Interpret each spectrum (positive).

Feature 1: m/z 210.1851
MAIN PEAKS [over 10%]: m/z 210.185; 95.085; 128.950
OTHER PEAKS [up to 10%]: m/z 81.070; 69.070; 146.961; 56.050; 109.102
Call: Tentative composition C13H24NO+. Estimated probability 0.84. RT 3.7 min.
Candidates for C13H23NO [M+H]+, with the chance of each: 3-[(1,7,7-trimethyl-2-bicyclo[2.2.1]heptanyl)oxy]azetidine, CC1(C)C2CCC1(C)C(OC1CNC1)C2: 0.11 | N-prop-2-ynyldecanamide, C#CCNC(=O)CCCCCCCCC: 0.09 | N-(1,7,7-trimethyl-2-bicyclo[2.2.1]heptanyl)oxetan-3-amine, CC1(C)C2CCC1(C)C(NC1COC1)C2: 0.09 | not listed: 0.71
Annotated peaks: 56.050 = C3H6N+ | 69.070 = C5H9+ | 81.070 = C6H9+ | 95.085 = C7H11+ | 210.185 = C13H24NO+ (precursor)

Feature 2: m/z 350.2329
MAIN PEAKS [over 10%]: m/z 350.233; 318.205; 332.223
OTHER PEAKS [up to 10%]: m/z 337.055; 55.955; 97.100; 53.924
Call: Likely formula C20H31NO4 ([M+H]+, ion C20H32NO4+). Estimated probability 0.84. RT 3.8 min.
Annotated peaks: 97.100 = C7H13+ | 318.205 = C19H28NO3+ (loss of CH4O) | 332.223 = C20H30NO3+ (loss of H2O) | 350.233 = C20H32NO4+ (precursor)

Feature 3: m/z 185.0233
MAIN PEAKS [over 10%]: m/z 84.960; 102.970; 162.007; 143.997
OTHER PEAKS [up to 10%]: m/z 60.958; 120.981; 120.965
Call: Likely calcium adduct ion: CaC5H9N2O3+. Estimated probability 0.93. RT 3.6 min.

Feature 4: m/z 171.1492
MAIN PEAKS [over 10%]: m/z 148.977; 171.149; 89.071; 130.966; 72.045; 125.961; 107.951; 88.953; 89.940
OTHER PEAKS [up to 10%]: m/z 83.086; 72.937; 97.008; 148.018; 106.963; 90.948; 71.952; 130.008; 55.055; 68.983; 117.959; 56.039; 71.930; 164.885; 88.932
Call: Tentative composition C9H19N2O+. Some main peaks are unassigned, so the spectrum may be mixed. RT 3.7 min.

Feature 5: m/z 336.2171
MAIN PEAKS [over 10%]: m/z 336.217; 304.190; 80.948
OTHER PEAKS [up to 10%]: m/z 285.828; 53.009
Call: Tentative composition C19H30NO4+. Estimated probability 0.55. RT 3.8 min.
Candidates for C19H29NO4 [M+H]+, with the chance of each: CCCC(=O)C1=C(N2CCCCC2)CC(C)(C)C(C(=O)OC)C1=O: 0.27 | not listed: 0.73
Annotated peaks: 304.190 = C18H26NO3+ (loss of CH4O) | 336.217 = C19H30NO4+ (precursor)

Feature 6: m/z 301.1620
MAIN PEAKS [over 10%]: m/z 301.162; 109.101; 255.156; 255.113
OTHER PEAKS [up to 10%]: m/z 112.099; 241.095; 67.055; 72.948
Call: Neutral losses: CH2O2 to 255.156. Fragments with one fitting formula: 109.101 C8H13+, 67.055 C5H7+. RT 3.6 min.

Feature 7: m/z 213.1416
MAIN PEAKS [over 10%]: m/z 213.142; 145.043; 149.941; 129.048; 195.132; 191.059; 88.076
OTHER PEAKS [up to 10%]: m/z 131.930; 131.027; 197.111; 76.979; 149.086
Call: Neutral losses: H2O to 195.132. RT 3.6 min.

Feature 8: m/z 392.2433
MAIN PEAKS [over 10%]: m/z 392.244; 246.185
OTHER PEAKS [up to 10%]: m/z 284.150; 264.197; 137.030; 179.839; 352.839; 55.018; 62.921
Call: Neutral losses: C6H10O4 to 246.185. Fragments with one fitting formula: 55.018 C3H3O+. RT 3.6 min.

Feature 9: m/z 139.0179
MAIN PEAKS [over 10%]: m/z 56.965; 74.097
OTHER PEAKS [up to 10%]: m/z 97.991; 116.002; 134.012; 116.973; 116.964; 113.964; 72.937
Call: Reads as inorganic or metal-containing ion. Estimated probability 0.80. RT 3.5 min.

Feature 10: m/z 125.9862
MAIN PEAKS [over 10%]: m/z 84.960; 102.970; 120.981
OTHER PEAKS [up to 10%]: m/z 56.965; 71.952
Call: Likely calcium adduct ion: CaC3H4NO2+. Estimated probability 0.65. RT 3.5 min.

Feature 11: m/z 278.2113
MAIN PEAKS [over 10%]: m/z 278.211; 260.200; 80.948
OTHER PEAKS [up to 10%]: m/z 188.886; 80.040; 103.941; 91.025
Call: Composition C17H28NO2+; not identified further. RT 3.8 min.

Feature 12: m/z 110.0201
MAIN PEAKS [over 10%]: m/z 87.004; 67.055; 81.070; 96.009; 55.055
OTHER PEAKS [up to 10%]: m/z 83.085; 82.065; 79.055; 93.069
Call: Likely magnesium adduct ion: MgC2H4N3O+. This scan alone may not settle the call. Estimated probability 0.90. RT 3.6 min.

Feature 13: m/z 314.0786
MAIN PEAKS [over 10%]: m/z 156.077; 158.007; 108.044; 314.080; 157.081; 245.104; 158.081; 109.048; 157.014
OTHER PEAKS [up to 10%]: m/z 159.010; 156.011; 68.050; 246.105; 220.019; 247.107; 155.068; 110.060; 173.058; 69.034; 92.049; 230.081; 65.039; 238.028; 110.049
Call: Fragments with one fitting formula: 158.081 C7H12NO3+, 156.077 C6H10N3O2+, 108.044 C6H6NO+, 68.050 C4H6N+. RT 3.7 min.

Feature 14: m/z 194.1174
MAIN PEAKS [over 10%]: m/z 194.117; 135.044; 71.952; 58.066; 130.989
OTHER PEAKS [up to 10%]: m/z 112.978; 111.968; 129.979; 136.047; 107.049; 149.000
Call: Likely formula C11H16NO2 ([M]+, ion C11H16NO2+). Estimated probability 0.81. RT 3.7 min.
Candidates for C11H16NO2 [M]+, with the chance of each: (4-carboxyphenyl)methyl-trimethylazanium, C[N+](C)(C)Cc1ccc(C(=O)O)cc1: 0.48 | (3-carboxyphenyl)methyl-trimethylazanium, C[N+](C)(C)Cc1cccc(C(=O)O)c1: 0.03 | not listed: 0.49
Annotated peaks: 58.066 = C3H8N+ | 107.049 = C7H7O+ (loss of C4H9NO) | 135.044 = C8H7O2+ (loss of C3H9N) | 194.117 = C11H16NO2+ (precursor)

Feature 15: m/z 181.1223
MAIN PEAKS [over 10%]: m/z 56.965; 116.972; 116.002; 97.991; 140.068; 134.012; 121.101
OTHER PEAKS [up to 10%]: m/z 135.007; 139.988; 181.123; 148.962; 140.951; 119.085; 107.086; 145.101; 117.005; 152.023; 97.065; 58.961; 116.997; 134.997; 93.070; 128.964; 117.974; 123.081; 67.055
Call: Tentative composition C11H17O2+. This ion alone may not settle the call. Some main peaks are unassigned, so the spectrum may be mixed. RT 3.6 min.

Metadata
Source: Homo sapiens
Acquired on: Q Exactive
Sample metadata: extract: methanol-water (4:1); clinical group: sleep deprivation; material: blood plasma; sampling clock time: 17:20; method: C18 positive mode Q Exactive; time: Visit2
Data set: ONR Primary - Human-Plasma
Tags: GNPS, metabolomics, sleep, humans
